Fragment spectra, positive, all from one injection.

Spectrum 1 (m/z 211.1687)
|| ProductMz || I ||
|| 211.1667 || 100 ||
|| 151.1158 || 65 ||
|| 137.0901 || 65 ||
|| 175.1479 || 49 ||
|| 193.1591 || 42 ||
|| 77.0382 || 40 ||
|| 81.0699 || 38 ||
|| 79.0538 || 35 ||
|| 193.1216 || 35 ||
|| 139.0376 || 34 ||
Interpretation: Neutral losses: H2O to 193.1591, 2 H2O to 175.1479. Fragments with one fitting formula: 81.0699 C6H9+. No formula scored well. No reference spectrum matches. Observed at 29 s.

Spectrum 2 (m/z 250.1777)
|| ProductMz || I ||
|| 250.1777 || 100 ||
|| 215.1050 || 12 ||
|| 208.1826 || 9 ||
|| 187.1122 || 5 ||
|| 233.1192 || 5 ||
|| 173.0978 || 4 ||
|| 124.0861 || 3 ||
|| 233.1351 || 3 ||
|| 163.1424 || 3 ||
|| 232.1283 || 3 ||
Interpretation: Best ion formula, uncertain: C13H25NNaO2+. Another ion of the same compound would help confirm this. Observed at 29 s.

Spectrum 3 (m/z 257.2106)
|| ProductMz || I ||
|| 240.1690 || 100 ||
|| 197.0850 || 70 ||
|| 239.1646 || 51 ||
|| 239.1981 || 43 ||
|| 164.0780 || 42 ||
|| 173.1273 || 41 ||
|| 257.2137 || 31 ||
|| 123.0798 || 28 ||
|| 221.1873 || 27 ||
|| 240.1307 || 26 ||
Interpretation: Best ion formula, uncertain: C15H29O3+. Much of the strong signal is not assigned to this ion. Observed at 29 s.

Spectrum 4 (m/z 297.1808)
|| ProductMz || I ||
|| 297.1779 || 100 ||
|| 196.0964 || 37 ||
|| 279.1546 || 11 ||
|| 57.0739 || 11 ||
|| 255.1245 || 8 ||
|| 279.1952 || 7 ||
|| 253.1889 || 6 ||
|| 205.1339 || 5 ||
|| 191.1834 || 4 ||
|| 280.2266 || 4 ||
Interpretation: Formula candidates: C15H25N2O4+ (45% of fragment height). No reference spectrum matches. Observed at 29 s.

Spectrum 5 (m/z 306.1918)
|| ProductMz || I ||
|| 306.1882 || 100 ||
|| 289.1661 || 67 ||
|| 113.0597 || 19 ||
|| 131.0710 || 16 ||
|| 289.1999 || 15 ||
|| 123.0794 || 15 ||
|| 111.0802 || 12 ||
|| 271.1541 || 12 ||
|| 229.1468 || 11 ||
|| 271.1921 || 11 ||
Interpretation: Neutral losses: NH3 to 289.1661, H2O + NH3 to 271.1541. Formula candidates: C14H28NO6+ (46% of fragment height). Assuming C14H28NO6+: main product ions: 289.1661 C14H25O6+, 271.1541 C14H23O5+, 131.0710 C6H11O3+, 113.0597 C6H9O2+, 111.0802 C7H11O+. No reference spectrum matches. Observed at 30 s.

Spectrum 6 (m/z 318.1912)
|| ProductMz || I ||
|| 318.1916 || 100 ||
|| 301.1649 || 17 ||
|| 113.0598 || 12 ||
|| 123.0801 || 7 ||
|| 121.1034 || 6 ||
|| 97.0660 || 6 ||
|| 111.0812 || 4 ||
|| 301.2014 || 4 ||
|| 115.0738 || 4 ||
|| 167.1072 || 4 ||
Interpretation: Neutral losses: NH3 to 301.1649. Fragments with one fitting formula: 97.0660 C6H9O+. No formula scored well. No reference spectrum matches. Observed at 30 s.

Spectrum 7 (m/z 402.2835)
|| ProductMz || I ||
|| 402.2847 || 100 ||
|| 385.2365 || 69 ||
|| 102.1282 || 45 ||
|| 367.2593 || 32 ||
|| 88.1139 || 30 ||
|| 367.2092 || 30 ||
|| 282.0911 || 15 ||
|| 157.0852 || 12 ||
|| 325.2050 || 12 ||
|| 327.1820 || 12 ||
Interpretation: Fragments with one fitting formula: 102.1282 C6H16N+. No formula scored well. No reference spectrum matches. Observed at 30 s.

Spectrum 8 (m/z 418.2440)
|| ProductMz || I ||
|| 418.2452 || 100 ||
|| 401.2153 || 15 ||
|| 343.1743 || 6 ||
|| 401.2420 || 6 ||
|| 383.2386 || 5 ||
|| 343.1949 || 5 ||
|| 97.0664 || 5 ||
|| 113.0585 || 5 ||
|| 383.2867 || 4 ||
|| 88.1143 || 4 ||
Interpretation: Ion formula C20H36NO8+; adduct and structure open. This scan alone may not settle the call. Observed at 30 s.

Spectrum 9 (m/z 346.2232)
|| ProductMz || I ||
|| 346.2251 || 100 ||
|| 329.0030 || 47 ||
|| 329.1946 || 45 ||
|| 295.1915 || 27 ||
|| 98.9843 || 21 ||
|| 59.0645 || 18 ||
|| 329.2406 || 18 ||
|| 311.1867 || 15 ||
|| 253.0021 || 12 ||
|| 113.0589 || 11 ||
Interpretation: Best ion formula, uncertain: C17H32NO6+. This spectrum alone may not be enough to confirm it. Observed at 32 s.

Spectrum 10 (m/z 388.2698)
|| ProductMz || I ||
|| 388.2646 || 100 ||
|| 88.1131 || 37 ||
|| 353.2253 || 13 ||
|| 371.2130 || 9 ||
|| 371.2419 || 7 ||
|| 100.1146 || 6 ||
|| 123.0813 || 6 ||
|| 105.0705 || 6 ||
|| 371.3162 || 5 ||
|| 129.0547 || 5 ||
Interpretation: Fragments with one fitting formula: 105.0705 C8H9+, 88.1131 C5H14N+. No formula scored well. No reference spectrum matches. Observed at 32 s.

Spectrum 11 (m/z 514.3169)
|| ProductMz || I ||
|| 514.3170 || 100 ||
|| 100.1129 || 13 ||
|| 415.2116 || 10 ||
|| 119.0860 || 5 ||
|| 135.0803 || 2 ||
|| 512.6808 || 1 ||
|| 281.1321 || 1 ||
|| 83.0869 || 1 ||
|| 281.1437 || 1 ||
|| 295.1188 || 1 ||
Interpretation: Fragments with one fitting formula: 119.0860 C9H11+, 100.1129 C6H14N+, 83.0869 C6H11+. Formula candidates: C30H44NO6+ (89% of fragment height). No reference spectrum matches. Observed at 33 s.

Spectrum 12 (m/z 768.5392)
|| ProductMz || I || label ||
|| 376.2590 || 100 ||  ||
|| 393.2859 || 77 ||  ||
|| 768.5374 || 22 || C42H70N7O6+ precursor ||
|| 751.5120 || 17 || C42H67N6O6+ (NH3 lost) ||
Interpretation: Best ion formula, uncertain: C42H70N7O6+. Another ion of the same compound would help confirm this. (p = 0.73). Observed at 33 s.

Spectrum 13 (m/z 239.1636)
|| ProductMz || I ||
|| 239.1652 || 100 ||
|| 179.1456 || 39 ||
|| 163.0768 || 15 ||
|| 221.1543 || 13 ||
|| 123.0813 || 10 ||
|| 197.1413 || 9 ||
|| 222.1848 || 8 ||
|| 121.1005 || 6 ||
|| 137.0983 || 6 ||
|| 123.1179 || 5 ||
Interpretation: Best ion formula, uncertain: C14H23O3+. Observed at 34 s.

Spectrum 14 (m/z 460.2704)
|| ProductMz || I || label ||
|| 460.2745 || 100 || C26H38NO6+ precursor ||
|| 415.2122 || 30 || C24H31O6+ (C2H7N lost) ||
|| 119.0861 || 16 || C9H11+ ||
|| 100.1131 || 7 || C6H14N+ ||
|| 135.0803 || 5 || C9H11O+ ||
|| 373.2610 || 3 ||  ||
|| 443.2726 || 3 ||  ||
|| 425.2635 || 2 ||  ||
|| 88.1112 || 2 || C5H14N+ ||
|| 281.1447 || 1 ||  ||
Interpretation: Best ion formula, uncertain: C26H38NO6+. (p = 0.59). Observed at 35 s.

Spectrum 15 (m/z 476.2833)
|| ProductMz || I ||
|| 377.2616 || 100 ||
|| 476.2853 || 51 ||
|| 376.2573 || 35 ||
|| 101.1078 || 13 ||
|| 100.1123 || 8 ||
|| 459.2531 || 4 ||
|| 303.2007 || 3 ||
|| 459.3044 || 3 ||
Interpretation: Fragments with one fitting formula: 101.1078 C5H13N2+, 100.1123 C6H14N+. No formula scored well. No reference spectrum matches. Observed at 36 s.

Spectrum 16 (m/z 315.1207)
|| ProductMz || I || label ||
|| 149.0599 || 100 || C9H9O2+ ||
|| 105.0347 || 19 || C7H5O+ ||
|| 187.1122 || 9 || C13H15O+ ||
|| 280.1448 || 8 ||  ||
|| 298.2106 || 8 ||  ||
|| 194.9644 || 7 ||  ||
|| 298.1875 || 6 ||  ||
|| 252.1469 || 6 ||  ||
|| 59.0625 || 5 ||  ||
|| 88.1144 || 5 ||  ||
Interpretation: Best ion formula, uncertain: C16H20NaO5+. (p = 0.59). Observed at 38 s.
Candidates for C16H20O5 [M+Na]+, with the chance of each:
- 2-[2-(2-prop-2-ynoxyethoxy)ethoxy]ethyl benzoate, C#CCOCCOCCOCCOC(=O)c1ccccc1, p=0.40
- something else, p=0.60

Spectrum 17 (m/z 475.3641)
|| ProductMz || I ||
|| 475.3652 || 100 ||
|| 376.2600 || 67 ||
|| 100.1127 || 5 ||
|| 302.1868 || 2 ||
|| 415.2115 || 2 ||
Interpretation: Fragments with one fitting formula: 100.1127 C6H14N+. Formula candidates: C27H47N4O3+ (79% of fragment height). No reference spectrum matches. Observed at 41 s.

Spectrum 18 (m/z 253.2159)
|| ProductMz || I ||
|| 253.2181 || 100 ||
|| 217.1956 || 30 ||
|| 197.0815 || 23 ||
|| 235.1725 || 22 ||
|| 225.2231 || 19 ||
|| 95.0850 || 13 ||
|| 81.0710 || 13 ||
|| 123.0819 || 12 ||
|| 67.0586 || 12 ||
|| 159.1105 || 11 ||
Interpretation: Ion formula C16H29O2+; adduct and structure open. Observed at 42 s.

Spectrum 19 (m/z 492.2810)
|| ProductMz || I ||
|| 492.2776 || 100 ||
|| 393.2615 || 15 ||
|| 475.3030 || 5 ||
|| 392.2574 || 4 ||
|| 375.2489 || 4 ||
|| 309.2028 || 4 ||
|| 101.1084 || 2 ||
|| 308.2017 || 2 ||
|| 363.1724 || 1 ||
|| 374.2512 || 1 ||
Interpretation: Fragments with one fitting formula: 101.1084 C5H13N2+. No formula scored well. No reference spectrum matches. Observed at 43 s.

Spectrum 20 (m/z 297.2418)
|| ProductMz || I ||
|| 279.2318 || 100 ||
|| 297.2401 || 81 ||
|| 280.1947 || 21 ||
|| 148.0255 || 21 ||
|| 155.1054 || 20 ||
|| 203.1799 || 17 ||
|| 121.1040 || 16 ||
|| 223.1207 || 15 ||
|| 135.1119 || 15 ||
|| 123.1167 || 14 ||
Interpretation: Neutral losses: H2O to 279.2318. Formula candidates: C18H33O3+ (31% of fragment height). Assuming C18H33O3+: fragment formulas: 279.2318 C18H31O2+, 203.1799 C15H23+, 123.1167 C9H15+. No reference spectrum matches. Observed at 45 s.

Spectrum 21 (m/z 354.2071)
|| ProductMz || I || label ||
|| 337.1801 || 100 || C22H25O3+ (NH3 lost) ||
|| 119.0865 || 80 || C9H11+ ||
|| 319.1696 || 70 || C22H23O2+ (H2O + NH3 lost) ||
|| 354.2105 || 35 || C22H28NO3+ precursor ||
|| 201.0889 || 18 ||  ||
|| 175.0749 || 14 || C11H11O2+ ||
|| 91.0560 || 13 ||  ||
|| 145.1034 || 10 ||  ||
|| 273.1625 || 9 ||  ||
|| 105.0333 || 7 || C7H5O+ ||
Interpretation: Likely formula C22H24O3 ([M+NH4]+, ion C22H28NO3+). (p = 0.84). Observed at 47 s.

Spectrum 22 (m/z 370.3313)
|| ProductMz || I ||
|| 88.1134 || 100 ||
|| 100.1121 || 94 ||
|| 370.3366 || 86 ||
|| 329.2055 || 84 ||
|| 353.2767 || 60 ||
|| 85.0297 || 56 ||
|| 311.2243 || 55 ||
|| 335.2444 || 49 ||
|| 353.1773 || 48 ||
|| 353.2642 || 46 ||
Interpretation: Ion formula C22H44NO3+; adduct and structure open. Observed at 48 s.

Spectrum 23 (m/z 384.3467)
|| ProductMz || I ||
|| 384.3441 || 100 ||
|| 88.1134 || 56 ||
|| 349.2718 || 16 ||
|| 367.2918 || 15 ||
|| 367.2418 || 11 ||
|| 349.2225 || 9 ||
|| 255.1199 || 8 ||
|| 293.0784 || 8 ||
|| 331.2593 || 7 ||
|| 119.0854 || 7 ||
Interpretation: Fragments with one fitting formula: 88.1134 C5H14N+. Formula candidates: C23H46NO3+ (30% of fragment height). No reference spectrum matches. Observed at 48 s.

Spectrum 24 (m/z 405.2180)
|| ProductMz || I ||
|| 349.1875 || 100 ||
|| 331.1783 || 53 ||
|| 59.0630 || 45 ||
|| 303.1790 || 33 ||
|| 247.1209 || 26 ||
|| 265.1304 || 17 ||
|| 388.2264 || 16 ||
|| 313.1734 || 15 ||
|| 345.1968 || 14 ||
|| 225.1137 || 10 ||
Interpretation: Ion formula C25H29N2O3+; adduct and structure open. Another ion of the same compound would help confirm this. Observed at 48 s.

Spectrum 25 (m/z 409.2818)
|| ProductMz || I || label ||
|| 392.2545 || 100 || C21H34N3O4+ (NH3 lost) ||
|| 308.1970 || 39 || C16H26N3O3+ ||
|| 374.2444 || 35 || C21H32N3O3+ (H2O + NH3 lost) ||
|| 409.2816 || 12 || C21H37N4O4+ precursor ||
|| 207.1123 || 7 || C11H15N2O2+ ||
|| 224.1392 || 5 || C11H18N3O2+ ||
|| 57.0733 || 2 ||  ||
Interpretation: Best ion formula, uncertain: C21H37N4O4+. (p = 0.89). Observed at 48 s.
Candidates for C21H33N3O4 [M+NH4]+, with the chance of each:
- CC(C)(C)C(=O)Nc1cc(NC(=O)C(C)(C)C)c(O)c(NC(=O)C(C)(C)C)c1 (in silico), p=0.17
- something else, p=0.83

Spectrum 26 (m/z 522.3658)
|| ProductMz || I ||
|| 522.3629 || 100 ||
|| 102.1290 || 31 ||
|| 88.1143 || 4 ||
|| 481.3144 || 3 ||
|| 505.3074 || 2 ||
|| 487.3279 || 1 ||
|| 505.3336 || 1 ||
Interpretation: Fragments with one fitting formula: 102.1290 C6H16N+. Formula candidates: C26H52NO9+ (56% of fragment height). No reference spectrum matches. Observed at 49 s.

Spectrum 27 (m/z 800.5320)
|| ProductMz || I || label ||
|| 392.2536 || 100 ||  ||
|| 783.5027 || 18 || C42H67N6O8+ (NH3 lost) ||
|| 409.2806 || 15 ||  ||
|| 800.5275 || 13 || C42H70N7O8+ precursor ||
|| 374.2441 || 7 ||  ||
|| 308.1951 || 5 || C11H26N5O5+ ||
Interpretation: Best ion formula, uncertain: C42H70N7O8+. Another ion of the same compound would help confirm this. (p = 0.63). Observed at 49 s.

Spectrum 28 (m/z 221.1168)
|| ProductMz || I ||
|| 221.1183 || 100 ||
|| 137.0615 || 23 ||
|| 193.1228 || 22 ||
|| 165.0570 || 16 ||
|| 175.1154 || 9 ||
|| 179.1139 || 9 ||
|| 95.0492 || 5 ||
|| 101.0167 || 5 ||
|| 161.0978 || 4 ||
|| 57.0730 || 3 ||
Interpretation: Ion formula C13H17O3+; adduct and structure open. This scan alone may not settle the call. Observed at 49 s.

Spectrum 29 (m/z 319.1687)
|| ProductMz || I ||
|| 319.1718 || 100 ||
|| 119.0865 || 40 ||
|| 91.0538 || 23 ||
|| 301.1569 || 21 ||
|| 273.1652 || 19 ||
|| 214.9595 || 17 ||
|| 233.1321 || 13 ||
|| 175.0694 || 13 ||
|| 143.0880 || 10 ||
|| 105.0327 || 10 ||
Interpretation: Neutral losses: CH2O2 to 273.1652. Fragments with one fitting formula: 119.0865 C9H11+. Formula candidates: C14H27N2O4S+ (64% of fragment height). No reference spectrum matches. Observed at 50 s.

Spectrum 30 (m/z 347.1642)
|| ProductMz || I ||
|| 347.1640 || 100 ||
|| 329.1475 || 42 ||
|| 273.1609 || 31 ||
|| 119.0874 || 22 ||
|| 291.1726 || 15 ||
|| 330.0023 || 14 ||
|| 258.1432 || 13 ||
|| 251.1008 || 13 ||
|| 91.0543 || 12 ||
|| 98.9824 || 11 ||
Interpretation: Fragments with one fitting formula: 91.0543 C7H7+. Possible markers: 91.0543 (benzyl or tropylium). No formula scored well. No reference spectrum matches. Observed at 50 s.

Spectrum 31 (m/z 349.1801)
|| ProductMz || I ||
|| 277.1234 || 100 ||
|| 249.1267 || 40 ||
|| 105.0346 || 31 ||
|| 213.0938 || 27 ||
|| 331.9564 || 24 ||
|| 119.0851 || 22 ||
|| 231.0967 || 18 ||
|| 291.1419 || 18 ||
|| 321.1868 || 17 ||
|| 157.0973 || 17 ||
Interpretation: Neutral losses: CO to 321.1868. No formula scored well. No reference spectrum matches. Observed at 50 s.

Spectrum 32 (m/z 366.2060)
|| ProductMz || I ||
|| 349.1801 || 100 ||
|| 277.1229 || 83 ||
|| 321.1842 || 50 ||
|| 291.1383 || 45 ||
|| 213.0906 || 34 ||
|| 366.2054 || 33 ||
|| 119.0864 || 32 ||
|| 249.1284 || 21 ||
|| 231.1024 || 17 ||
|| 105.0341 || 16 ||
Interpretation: Neutral losses: NH3 to 349.1801, CH3NO to 321.1842. Formula candidates: C23H28NO3+ (83% of fragment height); C15H32N3O5S+ (84% of fragment height). Assuming C23H28NO3+: main product ions: 349.1801 C23H25O3+, 321.1842 C22H25O2+, 291.1383 C20H19O2+, 277.1229 C19H17O2+, 249.1284 C18H17O+, 231.1024 C14H15O3+, 213.0906 C14H13O2+, 119.0864 C9H11+, 105.0341 C7H5O+. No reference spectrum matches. Observed at 51 s.

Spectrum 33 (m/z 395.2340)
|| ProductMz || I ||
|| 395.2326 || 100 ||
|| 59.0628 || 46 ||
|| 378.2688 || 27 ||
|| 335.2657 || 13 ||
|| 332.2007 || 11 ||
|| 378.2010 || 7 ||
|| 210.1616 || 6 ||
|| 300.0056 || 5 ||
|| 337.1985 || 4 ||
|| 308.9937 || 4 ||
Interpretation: Ion formula C24H31N2O3+; adduct and structure open. Another ion of the same compound would help confirm this. Observed at 51 s.

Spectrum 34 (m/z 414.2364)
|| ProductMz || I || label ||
|| 414.2365 || 100 || C21H33N3NaO4+ precursor ||
|| 88.1136 || 12 || C5H14N+ ||
|| 396.2236 || 10 ||  ||
|| 373.1974 || 2 || C18H28N3NaO4+• ||
|| 102.1286 || 2 || C6H16N+ ||
|| 100.1148 || 2 ||  ||
|| 397.2580 || 2 ||  ||
|| 85.0307 || 1 ||  ||
|| 397.2974 || 1 ||  ||
|| 379.2819 || 1 ||  ||
Interpretation: Likely formula C21H33N3O4 ([M+Na]+, ion C21H33N3NaO4+). Another ion of the same compound would help confirm this. (p = 0.89). Observed at 51 s.

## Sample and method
Source: Mus musculus
Sample: genotype: db/m; health: control; enos background: +/+; material: plasma
Title: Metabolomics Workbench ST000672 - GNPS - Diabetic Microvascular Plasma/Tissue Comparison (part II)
